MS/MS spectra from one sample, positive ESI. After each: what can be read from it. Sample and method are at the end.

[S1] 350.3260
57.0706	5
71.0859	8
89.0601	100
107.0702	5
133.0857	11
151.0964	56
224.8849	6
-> Tentatively 2-[2-(2-tridecoxyethoxy)ethoxy]ethanol, CCCCCCCCCCCCCOCCOCCOCCO or a related isomer (C19H40O4, [M+NH4]+). Likely class: Organooxygen compounds. (p = 0.56). Elutes at 6.1 min.
Chance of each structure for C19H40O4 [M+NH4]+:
2-[2-(2-tridecoxyethoxy)ethoxy]ethanol, CCCCCCCCCCCCCOCCOCCOCCO 0.56
2-[2-[2-(11-methyldodecoxy)ethoxy]ethoxy]ethanol, CC(C)CCCCCCCCCCOCCOCCOCCO 0.07
none of these 0.37
Assigned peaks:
57.0706 C4H9+
71.0859 C5H11+
107.0702 C4H11O3+
151.0964 C6H15O4+

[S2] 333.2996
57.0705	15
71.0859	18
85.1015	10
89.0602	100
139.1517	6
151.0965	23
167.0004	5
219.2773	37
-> Tentatively 2-[2-(2-tridecoxyethoxy)ethoxy]ethanol, CCCCCCCCCCCCCOCCOCCOCCO or a related isomer (C19H40O4, [M+H]+). Likely class: Organooxygen compounds. (p = 0.61). Elutes at 6.1 min.
Chance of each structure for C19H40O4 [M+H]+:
2-[2-(2-tridecoxyethoxy)ethoxy]ethanol, CCCCCCCCCCCCCOCCOCCOCCO 0.61
2-[2-[2-(11-methyldodecoxy)ethoxy]ethoxy]ethanol, CC(C)CCCCCCCCCCOCCOCCOCCO 0.04
none of these 0.35
Assigned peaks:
57.0705 C4H9+
71.0859 C5H11+
85.1015 C6H13+
151.0965 C6H15O4+

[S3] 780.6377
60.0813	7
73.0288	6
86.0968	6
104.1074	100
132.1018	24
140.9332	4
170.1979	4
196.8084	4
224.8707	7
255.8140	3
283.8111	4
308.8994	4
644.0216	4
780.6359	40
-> Likely formula C46H86NO8 ([M]+, ion C46H86NO8+). Likely class: Glycerolipids. (p = 0.88). Elutes at 6.1 min.
Assigned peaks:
60.0813 C3H10N+
73.0288 C3H5O2+
86.0968 C5H12N+
104.1074 C5H14NO+
132.1018 C6H14NO2+
780.6359 C46H86NO8+ precursor

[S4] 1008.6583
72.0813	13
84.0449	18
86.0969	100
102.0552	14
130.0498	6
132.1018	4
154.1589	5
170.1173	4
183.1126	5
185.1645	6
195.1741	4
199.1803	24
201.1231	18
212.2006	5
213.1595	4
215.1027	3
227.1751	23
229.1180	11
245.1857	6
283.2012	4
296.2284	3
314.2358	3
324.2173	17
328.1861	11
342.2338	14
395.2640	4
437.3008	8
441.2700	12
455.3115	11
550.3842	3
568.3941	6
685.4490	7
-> Likely formula C51H89N7O13 ([M+H]+, ion C51H90N7O13+). Likely class: Peptidomimetics. (p = 0.99). Elutes at 6.1 min.
Chance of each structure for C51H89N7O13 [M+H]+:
Surfactin A, CC(C)CCCCCCCC1CC(=O)NC(CCC(=O)O)C(=O)NC(CC(C)C)C(=O)NC(CC(C)C)C(=O)NC(C(C)C)C(=O)NC(CC(=O)O)C(=O)NC(CC(C)C)C(=O)NC(CC(C)C)C(=O)O1 0.30
CCC(C)CCCCCCC1CC(=O)NC(CCC(=O)O)C(=O)NC(CC(C)C)C(=O)NC(CC(C)C)C(=O)NC(C(C)C)C(=O)NC(CC(=O)O)C(=O)NC(CC(C)C)C(=O)NC(C(C)CC)C(=O)O1 0.16
CCC(C)CCCCCCC1CC(=O)NC(CCC(=O)O)C(=O)NC(CC(C)C)C(=O)NC(CC(C)C)C(=O)NC(C(C)C)C(=O)NC(CC(=O)O)C(=O)NC(CC(C)C)C(=O)NC(CC(C)C)C(=O)O1 0.16
CCC(C)C1NC(=O)C(CC(C)C)NC(=O)C(CC(=O)O)NC(=O)C(C(C)C)NC(=O)C(CC(C)C)NC(=O)C(CC(C)C)NC(=O)C(CCC(=O)O)NC(=O)CC(CCCCCCCC(C)C)OC1=O 0.13
none of these 0.25
Assigned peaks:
72.0813 C4H10N+
84.0449 C4H6NO+
86.0969 C5H12N+
102.0552 C4H8NO2+
130.0498 C5H8NO3+
154.1589 C10H20N+
170.1173 C9H16NO2+
183.1126 C9H15N2O2+
185.1645 C10H21N2O+
195.1741 C13H23O+
199.1803 C11H23N2O+
201.1231 C9H17N2O3+
212.2006 C13H26NO+
213.1595 C11H21N2O2+
227.1751 C12H23N2O2+
229.1180 C10H17N2O4+
245.1857 C12H25N2O3+
324.2173 C18H30NO4+
328.1861 C15H26N3O5+
342.2338 C12H32N5O6+
395.2640 C19H39O8+
437.3008 C24H41N2O5+
455.3115 C24H43N2O6+

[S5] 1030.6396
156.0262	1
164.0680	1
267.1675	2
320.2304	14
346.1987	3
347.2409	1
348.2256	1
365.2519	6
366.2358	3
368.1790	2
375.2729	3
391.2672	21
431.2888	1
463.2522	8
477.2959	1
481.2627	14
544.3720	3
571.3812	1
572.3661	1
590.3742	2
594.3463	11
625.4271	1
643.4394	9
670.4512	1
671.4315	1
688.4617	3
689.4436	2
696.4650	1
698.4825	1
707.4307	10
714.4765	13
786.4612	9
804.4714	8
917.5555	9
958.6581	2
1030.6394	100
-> Likely formula C51H89N7O13 ([M+Na]+, ion C51H89N7NaO13+). (p = 0.99). Elutes at 6.1 min.
Chance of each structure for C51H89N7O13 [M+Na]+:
Surfactin A, CC(C)CCCCCCCC1CC(=O)NC(CCC(=O)O)C(=O)NC(CC(C)C)C(=O)NC(CC(C)C)C(=O)NC(C(C)C)C(=O)NC(CC(=O)O)C(=O)NC(CC(C)C)C(=O)NC(CC(C)C)C(=O)O1 0.17
CCC(C)C1NC(=O)C(CC(C)C)NC(=O)C(CC(=O)O)NC(=O)C(C(C)C)NC(=O)C(CC(C)C)NC(=O)C(CC(C)C)NC(=O)C(CCC(=O)O)NC(=O)CC(CCCCCCCC(C)C)OC1=O 0.08
CCC(C)CCCCCCC1CC(=O)NC(CCC(=O)O)C(=O)NC(CC(C)C)C(=O)NC(CC(C)C)C(=O)NC(C(C)C)C(=O)NC(CC(=O)O)C(=O)NC(CC(C)C)C(=O)NC(CC(C)C)C(=O)O1 0.08
CCC(C)CCCCCCC1CC(=O)NC(CCC(=O)O)C(=O)NC(CC(C)C)C(=O)NC(CC(C)C)C(=O)NC(C(C)C)C(=O)NC(CC(=O)O)C(=O)NC(CC(C)C)C(=O)NC(C(C)CC)C(=O)O1 0.06
Gageostatin C, CCC(C)CC(C)CCCC=CC(=O)NC(CCC(=O)O)C(=O)NC(CC(C)C)C(=O)NC(CC(C)C)C(=O)NC(C(=O)NC(CC(=O)O)C(=O)NC(CC(C)C)C(=O)NC(CC(C)C)C(=O)O)C(C)C 0.03
none of these 0.58
Assigned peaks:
917.5555 C45H78N6NaO12+
1030.6394 C51H89N7NaO13+ precursor

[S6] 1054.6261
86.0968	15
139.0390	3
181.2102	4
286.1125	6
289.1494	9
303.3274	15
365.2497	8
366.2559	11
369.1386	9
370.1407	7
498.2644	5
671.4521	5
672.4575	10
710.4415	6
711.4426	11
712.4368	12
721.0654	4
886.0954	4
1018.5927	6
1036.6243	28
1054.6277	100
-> Small ions: 139.0390 C7H7O3+, 86.0968 C5H12N+. Commonly read as 86.0968 (leucine or isoleucine immonium), though other structures fit. No confident formula. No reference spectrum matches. Elutes at 6.1 min.

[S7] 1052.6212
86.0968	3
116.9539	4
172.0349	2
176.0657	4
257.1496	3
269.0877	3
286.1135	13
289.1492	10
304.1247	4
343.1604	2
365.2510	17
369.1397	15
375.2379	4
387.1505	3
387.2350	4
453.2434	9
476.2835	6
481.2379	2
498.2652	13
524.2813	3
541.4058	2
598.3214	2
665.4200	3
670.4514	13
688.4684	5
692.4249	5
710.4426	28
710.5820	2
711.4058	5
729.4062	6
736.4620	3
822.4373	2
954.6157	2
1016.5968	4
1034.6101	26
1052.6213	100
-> Mass differences fit H2O to 1034.6101. Small ions: 86.0968 C5H12N+. No confident formula. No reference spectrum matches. Elutes at 6.1 min.

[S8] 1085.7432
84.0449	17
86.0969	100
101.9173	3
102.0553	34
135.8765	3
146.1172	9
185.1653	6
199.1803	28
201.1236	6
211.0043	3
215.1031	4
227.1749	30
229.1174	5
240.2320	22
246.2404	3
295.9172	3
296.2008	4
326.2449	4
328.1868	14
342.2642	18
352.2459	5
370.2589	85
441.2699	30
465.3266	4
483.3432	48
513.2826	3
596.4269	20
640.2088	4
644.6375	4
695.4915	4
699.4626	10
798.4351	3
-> Small ions: 102.0553 C4H8NO2+, 86.0969 C5H12N+, 84.0449 C4H6NO+. Commonly read as 86.0969 (leucine or isoleucine immonium), 84.0449 (glutamate or glutamine fragment), though other structures fit. No confident formula. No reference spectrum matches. Elutes at 6.1 min.

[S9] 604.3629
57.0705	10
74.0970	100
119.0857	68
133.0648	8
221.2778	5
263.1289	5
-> Ranked ion formulas (unconfirmed): C37H50NO6+, score 0.63. Assuming C37H50NO6+: peaks explained: 263.1289 C15H19O4+, 133.0648 C9H9O+, 119.0857 C9H11+, 74.0970 C4H12N+, 57.0705 C4H9+. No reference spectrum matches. Elutes at 6.1 min.

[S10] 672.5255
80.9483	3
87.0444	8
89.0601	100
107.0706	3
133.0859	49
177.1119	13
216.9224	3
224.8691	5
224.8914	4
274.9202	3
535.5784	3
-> Likely formula C34H70O11 ([M+NH4]+, ion C34H74NO11+). Likely class: Organooxygen compounds. (p = 0.89). Elutes at 6.2 min.
Chance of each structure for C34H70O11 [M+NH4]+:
CCCCCCCCCCCCCCOCCOCCOCCOCCOCCOCCOCCOCCOCCOCCO 0.28
CCCCCCCCCCCCC(C)OCCOCCOCCOCCOCCOCCOCCOCCOCCOCCO (in silico) 0.05
none of these 0.67
Assigned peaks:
87.0444 C4H7O2+
89.0601 C4H9O2+
133.0859 C6H13O3+
177.1119 C8H17O4+

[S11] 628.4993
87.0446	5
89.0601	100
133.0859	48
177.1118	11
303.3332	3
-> Tentatively CCCCCCCCCCCCCCOCCOCCOCCOCCOCCOCCOCCOCCOCCO or a related isomer (C32H66O10, [M+NH4]+). Likely class: Organooxygen compounds. (p = 0.66). Elutes at 6.2 min.
Chance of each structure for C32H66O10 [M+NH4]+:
CCCCCCCCCCCCCCOCCOCCOCCOCCOCCOCCOCCOCCOCCO 0.66
none of these 0.34
Assigned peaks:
87.0446 C4H7O2+
89.0601 C4H9O2+
133.0859 C6H13O3+
177.1118 C8H17O4+

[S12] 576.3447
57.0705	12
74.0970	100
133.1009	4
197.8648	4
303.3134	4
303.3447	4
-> Small ions: 74.0970 C4H12N+. Ranked ion formulas (unconfirmed): C32H51NO6P+, score 0.25. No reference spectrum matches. Elutes at 6.2 min.

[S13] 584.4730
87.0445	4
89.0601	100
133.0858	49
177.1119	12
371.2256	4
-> Tentatively CCCCCCCCCCCCCCOCCOCCOCCOCCOCCOCCOCCOCCO or a related isomer (C30H62O9, [M+NH4]+). (p = 0.60). Elutes at 6.2 min.
Chance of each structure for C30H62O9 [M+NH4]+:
CCCCCCCCCCCCCCOCCOCCOCCOCCOCCOCCOCCOCCO 0.60
none of these 0.40
Assigned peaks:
87.0445 C4H7O2+
89.0601 C4H9O2+
133.0858 C6H13O3+
177.1119 C8H17O4+

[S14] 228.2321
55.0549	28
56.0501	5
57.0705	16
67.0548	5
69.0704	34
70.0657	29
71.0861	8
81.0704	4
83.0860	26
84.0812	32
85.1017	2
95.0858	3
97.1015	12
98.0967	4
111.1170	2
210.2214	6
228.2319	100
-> Likely formula C14H29NO ([M+H]+, ion C14H30NO+). (p = 0.86). Elutes at 6.2 min.
Assigned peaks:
55.0549 C4H7+
56.0501 C3H6N+
57.0705 C4H9+
67.0548 C5H7+
69.0704 C5H9+
70.0657 C4H8N+
71.0861 C5H11+
81.0704 C6H9+
83.0860 C6H11+
84.0812 C5H10N+
85.1017 C6H13+
95.0858 C7H11+
97.1015 C7H13+
98.0967 C6H12N+
111.1170 C8H15+
210.2214 C14H28N+ (H2O lost)
228.2319 C14H30NO+ precursor

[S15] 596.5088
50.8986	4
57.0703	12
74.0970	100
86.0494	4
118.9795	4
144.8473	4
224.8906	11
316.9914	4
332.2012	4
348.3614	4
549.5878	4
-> Small ions: 74.0970 C4H12N+, 57.0703 C4H9+. No confident formula. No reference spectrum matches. Elutes at 6.2 min.

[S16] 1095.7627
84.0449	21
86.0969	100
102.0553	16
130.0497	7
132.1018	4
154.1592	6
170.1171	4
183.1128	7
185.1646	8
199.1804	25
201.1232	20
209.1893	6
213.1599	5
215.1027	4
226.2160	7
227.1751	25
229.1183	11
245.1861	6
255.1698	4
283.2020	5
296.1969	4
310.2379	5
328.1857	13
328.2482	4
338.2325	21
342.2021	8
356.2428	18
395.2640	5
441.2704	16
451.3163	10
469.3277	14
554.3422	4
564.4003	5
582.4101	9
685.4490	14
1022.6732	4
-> Ion formula probably C56H103N8O13+. (p = 0.69). Elutes at 6.2 min.
Assigned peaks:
84.0449 C4H6NO+
86.0969 C5H12N+
102.0553 C4H8NO2+
130.0497 C5H8NO3+
132.1018 C6H14NO2+
154.1592 C10H20N+
170.1171 C9H16NO2+
183.1128 C9H15N2O2+
185.1646 C10H21N2O+
199.1804 C11H23N2O+
201.1232 C9H17N2O3+
209.1893 C14H25O+
213.1599 C11H21N2O2+
215.1027 C9H15N2O4+
226.2160 C14H28NO+
227.1751 C12H23N2O2+
229.1183 C10H17N2O4+
245.1861 C12H25N2O3+
283.2020 C15H27N2O3+
310.2379 C18H32NO3+
328.1857 C13H24N6O4+•
328.2482 C18H34NO4+
338.2325 C19H32NO4+
342.2021 C16H28N3O5+
356.2428 C19H34NO5+
395.2640 C19H39O8+
451.3163 C25H43N2O5+
1022.6732 C52H92N7O13+ (C4H11N lost)

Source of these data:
Sample origin: Bacillus subtilis
Acquired on: Q Exactive HF
Preparation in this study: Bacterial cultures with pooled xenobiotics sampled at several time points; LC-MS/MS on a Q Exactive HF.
Sample: method: Q Exactive HF; time: time point 5
Title: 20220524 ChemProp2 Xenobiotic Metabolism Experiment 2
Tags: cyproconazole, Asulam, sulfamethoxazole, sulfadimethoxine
